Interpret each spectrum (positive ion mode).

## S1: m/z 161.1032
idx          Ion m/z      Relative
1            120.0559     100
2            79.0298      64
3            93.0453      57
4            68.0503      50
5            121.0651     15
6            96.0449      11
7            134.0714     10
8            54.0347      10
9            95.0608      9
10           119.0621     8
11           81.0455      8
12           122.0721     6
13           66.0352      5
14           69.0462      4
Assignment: Low-mass fragments fit 54.0347 C3H4N+. tR 12.3 min.

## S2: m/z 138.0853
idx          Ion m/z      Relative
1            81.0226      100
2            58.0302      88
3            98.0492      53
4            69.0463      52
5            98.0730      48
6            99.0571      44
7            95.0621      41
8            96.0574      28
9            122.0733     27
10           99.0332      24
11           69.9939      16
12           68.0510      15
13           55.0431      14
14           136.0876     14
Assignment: No annotation. tR 12.3 min.

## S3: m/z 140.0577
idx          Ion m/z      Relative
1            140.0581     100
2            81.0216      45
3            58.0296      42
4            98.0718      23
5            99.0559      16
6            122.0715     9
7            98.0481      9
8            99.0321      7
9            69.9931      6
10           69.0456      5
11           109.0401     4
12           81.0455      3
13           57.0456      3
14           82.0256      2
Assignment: Mass differences fit C2H2O to 98.0481. Low-mass fragments fit 99.0559 C4H7N2O+, 81.0455 C4H5N2+, 69.0456 C3H5N2+, 57.0456 C2H5N2+. tR 12.3 min.

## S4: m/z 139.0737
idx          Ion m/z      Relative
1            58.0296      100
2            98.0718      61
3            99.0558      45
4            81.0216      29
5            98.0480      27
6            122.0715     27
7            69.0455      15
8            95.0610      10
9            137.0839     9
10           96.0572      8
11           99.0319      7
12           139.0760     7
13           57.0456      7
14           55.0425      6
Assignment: Low-mass fragments fit 99.0558 C4H7N2O+, 95.0610 C5H7N2+, 69.0455 C3H5N2+. tR 12.2 min.

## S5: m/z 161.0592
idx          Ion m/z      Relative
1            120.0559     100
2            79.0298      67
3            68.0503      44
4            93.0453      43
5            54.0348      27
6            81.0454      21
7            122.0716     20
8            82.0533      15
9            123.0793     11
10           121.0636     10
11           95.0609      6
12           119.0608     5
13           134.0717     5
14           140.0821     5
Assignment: Low-mass fragments fit 95.0609 C5H7N2+, 81.0454 C4H5N2+, 68.0503 C4H6N+, 54.0348 C3H4N+. tR 12.2 min.

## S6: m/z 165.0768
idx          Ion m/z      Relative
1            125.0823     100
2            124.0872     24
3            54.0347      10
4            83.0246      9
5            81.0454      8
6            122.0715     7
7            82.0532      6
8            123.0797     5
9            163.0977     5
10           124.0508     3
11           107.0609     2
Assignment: Tentative composition C7H9N4O+. This ion alone may not settle the call. tR 12.2 min.

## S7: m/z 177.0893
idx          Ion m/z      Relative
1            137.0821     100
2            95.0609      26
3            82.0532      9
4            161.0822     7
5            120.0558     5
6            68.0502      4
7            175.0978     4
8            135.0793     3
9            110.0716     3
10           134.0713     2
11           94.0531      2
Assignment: Tentative composition C11H13O2+. This ion alone may not settle the call. Some main peaks are unassigned, so the spectrum may be mixed. tR 12.3 min.

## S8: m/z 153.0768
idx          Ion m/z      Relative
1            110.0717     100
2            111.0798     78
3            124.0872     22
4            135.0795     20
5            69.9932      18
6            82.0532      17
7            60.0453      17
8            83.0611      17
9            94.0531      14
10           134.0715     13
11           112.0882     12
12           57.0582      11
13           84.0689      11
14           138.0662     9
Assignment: Mass differences fit HNCO to 110.0717. Tentative composition C6H9N4O+. This ion alone may not settle the call. tR 12.2 min.

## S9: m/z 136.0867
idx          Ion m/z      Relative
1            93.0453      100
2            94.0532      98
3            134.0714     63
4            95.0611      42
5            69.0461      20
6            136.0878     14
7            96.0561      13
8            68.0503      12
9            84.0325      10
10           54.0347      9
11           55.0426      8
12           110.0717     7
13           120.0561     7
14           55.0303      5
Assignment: Tentative composition C7H10N3+. This ion alone may not settle the call. tR 12.3 min.

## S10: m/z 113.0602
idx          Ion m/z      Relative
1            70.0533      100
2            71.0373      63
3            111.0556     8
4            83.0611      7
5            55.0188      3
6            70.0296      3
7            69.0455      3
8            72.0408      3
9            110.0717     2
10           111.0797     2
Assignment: Low-mass fragments fit 83.0611 C4H7N2+. tR 12.3 min.

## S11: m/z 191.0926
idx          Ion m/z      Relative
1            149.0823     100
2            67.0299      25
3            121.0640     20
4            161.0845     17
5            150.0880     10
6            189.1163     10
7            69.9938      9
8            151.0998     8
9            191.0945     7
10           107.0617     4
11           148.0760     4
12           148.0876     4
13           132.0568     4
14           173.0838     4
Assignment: Mass differences fit C2H2O to 149.0823. Likely formula C9H10N4O ([M+H]+, ion C9H11N4O+). tR 12.3 min.

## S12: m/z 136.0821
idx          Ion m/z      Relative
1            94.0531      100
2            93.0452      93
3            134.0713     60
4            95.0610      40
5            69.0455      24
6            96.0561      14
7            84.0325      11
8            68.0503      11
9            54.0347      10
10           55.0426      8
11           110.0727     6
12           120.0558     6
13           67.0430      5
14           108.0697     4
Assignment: No annotation. tR 12.3 min.

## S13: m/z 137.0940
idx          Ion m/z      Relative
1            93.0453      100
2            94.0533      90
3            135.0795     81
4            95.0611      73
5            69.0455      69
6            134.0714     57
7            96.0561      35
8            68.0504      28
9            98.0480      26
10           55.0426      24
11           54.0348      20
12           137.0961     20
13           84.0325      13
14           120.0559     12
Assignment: Low-mass fragments fit 95.0611 C5H7N2+, 69.0455 C3H5N2+, 68.0504 C4H6N+. tR 12.3 min.

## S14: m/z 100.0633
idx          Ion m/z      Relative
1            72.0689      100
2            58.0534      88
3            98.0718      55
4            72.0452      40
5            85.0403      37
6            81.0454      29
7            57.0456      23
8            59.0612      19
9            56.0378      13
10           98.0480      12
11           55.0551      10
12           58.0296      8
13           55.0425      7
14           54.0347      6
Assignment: Mass differences fit CO to 72.0689, C2H2O to 58.0534. Low-mass fragments fit 85.0403 C3H5N2O+, 72.0452 C3H6NO+, 59.0612 C2H7N2+, 57.0456 C2H5N2+, 55.0551 C4H7+. tR 12.2 min.

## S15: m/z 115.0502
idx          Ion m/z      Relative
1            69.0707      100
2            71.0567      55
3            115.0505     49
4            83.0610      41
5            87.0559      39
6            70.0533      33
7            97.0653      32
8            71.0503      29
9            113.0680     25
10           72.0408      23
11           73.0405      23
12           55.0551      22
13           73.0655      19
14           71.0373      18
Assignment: Mass differences fit CO to 87.0559, C2H2O to 73.0405. Main product ions: 87.0559 C3H7N2O+, 73.0405 C2H5N2O+. Likely formula C4H6N2O2 ([M+H]+, ion C4H7N2O2+). tR 12.3 min.

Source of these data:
Study organism: Law enforcement seizures, Powder
Run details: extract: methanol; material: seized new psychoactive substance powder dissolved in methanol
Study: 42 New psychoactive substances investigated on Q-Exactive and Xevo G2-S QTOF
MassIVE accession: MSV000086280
